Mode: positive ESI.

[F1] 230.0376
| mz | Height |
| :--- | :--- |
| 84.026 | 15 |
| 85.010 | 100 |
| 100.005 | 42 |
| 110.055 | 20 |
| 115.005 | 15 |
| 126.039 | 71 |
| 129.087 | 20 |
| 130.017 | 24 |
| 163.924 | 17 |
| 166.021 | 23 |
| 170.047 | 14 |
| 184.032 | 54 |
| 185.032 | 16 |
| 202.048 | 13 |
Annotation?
Neutral losses: CH2O2 to 184.032, CH2O2 + H2O to 166.021. Observed at 1.5 min.

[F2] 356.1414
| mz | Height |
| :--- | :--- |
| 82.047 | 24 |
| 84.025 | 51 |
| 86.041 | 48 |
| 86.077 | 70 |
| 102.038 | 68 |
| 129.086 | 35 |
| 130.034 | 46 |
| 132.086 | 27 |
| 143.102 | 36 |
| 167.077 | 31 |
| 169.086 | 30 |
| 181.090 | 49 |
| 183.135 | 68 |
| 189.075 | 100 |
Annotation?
Not annotated. Observed at 1.4 min.

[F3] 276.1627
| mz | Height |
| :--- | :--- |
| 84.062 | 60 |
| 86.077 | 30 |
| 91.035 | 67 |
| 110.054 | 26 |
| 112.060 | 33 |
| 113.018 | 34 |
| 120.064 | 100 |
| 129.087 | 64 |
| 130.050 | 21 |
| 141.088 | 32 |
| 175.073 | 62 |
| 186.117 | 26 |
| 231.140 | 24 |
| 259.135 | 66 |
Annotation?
Neutral losses: NH3 to 259.135, CH3NO to 231.140. Low-mass fragments fit 130.050 C5H8NO3+. Observed at 1.5 min.

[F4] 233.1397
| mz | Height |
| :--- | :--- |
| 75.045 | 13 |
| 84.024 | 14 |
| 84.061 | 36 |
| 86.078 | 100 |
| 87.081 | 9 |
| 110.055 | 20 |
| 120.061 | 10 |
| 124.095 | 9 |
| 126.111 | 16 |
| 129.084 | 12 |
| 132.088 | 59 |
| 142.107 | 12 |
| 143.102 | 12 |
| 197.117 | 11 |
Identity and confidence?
Best ion formula, uncertain: C12H17N4O+. This ion alone may not settle the call. Some main peaks are unassigned, so the spectrum may be mixed. Observed at 1.2 min.

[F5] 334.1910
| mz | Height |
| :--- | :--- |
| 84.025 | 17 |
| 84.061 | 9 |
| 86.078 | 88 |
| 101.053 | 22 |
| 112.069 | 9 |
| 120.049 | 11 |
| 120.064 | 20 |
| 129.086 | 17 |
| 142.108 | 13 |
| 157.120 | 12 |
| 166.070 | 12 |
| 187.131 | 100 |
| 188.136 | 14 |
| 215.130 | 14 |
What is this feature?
Low-mass fragments fit 142.108 C5H12N5+. Observed at 1.3 min.

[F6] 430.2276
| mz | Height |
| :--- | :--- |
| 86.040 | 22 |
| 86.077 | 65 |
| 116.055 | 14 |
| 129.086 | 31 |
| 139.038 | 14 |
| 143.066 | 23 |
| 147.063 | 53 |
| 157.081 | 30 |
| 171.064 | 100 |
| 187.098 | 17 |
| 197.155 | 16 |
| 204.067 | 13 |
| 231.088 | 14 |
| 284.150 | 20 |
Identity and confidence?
Likely formula C18H31N5O7 ([M+H]+, ion C18H32N5O7+). This scan alone may not settle the call. Estimated probability 0.79. Observed at 1.4 min.
Annotated peaks: m/z 139.038 C7H7O3+; m/z 171.064 C8H11O4+; m/z 197.155 C12H21O2+; m/z 204.067 C14H8N2+•; m/z 231.088 C11H11N4O2+

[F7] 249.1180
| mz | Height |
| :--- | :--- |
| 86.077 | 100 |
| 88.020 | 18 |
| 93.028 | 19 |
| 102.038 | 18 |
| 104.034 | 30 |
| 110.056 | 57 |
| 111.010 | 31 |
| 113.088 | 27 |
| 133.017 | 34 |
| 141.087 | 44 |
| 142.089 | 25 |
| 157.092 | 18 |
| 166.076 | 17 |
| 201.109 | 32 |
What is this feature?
Low-mass fragments fit 104.034 C3H6NO3+. Observed at 1.3 min.

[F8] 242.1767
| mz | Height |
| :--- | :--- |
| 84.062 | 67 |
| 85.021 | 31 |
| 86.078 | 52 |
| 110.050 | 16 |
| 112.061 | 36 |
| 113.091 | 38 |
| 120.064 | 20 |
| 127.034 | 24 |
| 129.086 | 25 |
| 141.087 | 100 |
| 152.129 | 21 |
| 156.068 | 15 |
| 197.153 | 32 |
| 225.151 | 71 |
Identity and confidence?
Best ion formula, uncertain: C13H24NO3+. Some main peaks are unassigned, so the spectrum may be mixed. Observed at 1.3 min.

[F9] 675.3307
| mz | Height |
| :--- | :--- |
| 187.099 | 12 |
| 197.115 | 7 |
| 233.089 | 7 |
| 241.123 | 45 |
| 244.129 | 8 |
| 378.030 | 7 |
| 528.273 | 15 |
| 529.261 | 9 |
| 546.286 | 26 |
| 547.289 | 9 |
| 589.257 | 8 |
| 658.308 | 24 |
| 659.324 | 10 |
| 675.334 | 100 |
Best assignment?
Likely formula C27H46N8O12 ([M+H]+, ion C27H47N8O12+). This scan alone may not settle the call. Estimated probability 0.79. Observed at 1.3 min.
Annotated peaks: m/z 187.099 C12H13NO+•; m/z 197.115 C7H13N6O+; m/z 233.089 C8H9N8O+; m/z 241.123 C16H17O2+; m/z 528.273 C21H42N3O12+; m/z 546.286 C22H40N7O9+; m/z 589.257 C22H37N8O11+ (C5H10O lost); m/z 658.308 C27H44N7O12+ (NH3 lost); m/z 675.334 C27H47N8O12+ (precursor)
Candidates for C27H46N8O12 [M+H]+, with the chance of each: 0.12 CC(C)CC(NC(=O)C(CCC(=O)O)NC(=O)C(N)CCCN=C(N)N)C(=O)NC(CCC(=O)O)C(=O)NC(CCC(=O)O)C(=O)O; 0.03 CCC(C)C(NC(=O)C(CCC(=O)O)NC(=O)C(N)CCCNC(=N)N)C(=O)NC(CCC(=O)O)C(=O)NC(CCC(=O)O)C(=O)O (in silico); 0.85 other

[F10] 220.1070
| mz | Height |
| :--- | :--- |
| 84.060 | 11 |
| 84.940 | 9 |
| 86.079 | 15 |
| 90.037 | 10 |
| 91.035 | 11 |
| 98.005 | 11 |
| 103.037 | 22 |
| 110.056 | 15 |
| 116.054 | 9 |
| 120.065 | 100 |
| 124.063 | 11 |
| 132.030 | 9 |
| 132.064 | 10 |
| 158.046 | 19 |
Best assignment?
No confident match or formula. Observed at 1.4 min.

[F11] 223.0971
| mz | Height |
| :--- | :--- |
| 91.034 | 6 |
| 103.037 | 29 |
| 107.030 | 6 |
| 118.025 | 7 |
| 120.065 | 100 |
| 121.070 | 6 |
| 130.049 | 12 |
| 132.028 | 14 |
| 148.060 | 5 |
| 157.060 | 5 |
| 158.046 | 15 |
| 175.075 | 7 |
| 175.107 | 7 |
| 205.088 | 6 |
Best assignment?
Unassigned. Observed at 1.4 min.

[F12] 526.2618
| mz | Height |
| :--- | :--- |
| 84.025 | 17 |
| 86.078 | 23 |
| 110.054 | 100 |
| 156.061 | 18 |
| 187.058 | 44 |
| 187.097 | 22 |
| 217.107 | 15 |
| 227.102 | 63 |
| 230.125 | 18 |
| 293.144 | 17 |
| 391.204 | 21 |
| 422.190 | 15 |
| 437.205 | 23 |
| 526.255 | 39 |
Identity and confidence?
Composition C22H36N7O8+; not identified further. This scan alone may not settle the call. Estimated probability 0.91. Observed at 1.5 min.
Annotated peaks: m/z 217.107 C10H17O5+; m/z 227.102 C10H15N2O4+; m/z 230.125 C8H16N5O3+; m/z 391.204 C15H29N5O7+•; m/z 437.205 C20H29N4O7+ (C2H7N3O lost)

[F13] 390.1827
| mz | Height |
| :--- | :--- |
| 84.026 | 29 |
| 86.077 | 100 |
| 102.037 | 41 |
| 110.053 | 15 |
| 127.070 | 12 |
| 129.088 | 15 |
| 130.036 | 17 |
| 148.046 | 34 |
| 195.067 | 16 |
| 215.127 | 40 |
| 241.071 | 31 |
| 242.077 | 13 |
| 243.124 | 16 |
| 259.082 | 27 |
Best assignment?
No annotation. Observed at 1.2 min.

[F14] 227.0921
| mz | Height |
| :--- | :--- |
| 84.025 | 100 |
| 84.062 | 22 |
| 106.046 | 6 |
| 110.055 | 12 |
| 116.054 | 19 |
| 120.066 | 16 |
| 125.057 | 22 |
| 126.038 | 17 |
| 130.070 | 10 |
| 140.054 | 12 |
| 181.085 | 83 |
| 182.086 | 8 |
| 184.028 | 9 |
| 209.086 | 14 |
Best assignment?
Low-mass fragments fit 120.066 C4H10NO3+. Observed at 1.5 min.

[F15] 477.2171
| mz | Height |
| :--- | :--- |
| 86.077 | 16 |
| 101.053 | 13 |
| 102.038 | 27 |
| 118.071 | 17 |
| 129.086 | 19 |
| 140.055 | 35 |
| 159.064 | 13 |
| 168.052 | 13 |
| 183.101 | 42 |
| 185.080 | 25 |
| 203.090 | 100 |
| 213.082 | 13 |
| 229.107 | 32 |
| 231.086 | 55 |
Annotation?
Likely formula C19H32N4O10 ([M+H]+, ion C19H33N4O10+). This scan alone may not settle the call. Estimated probability 0.76. Observed at 1.5 min.
Annotated peaks: m/z 140.055 C3H10NO5+; m/z 183.101 C10H15O3+; m/z 185.080 C9H13O4+; m/z 213.082 C4H13N4O6+
Candidates for C19H32N4O10 [M+H]+, with the chance of each: 0.10 CC(C)C(NC(=O)C(CCC(=O)O)NC(=O)C(CCC(=O)O)NC(=O)C(N)C(C)O)C(=O)O (in silico); 0.90 other

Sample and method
Acquired on: maXis
Method: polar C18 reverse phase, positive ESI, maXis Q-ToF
Run type: medium control
Strain: Lactobacillus gasseri EX336960VC06
Medium: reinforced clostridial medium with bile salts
Extract: methanol
Time: 72 h anaerobic incubation
Study: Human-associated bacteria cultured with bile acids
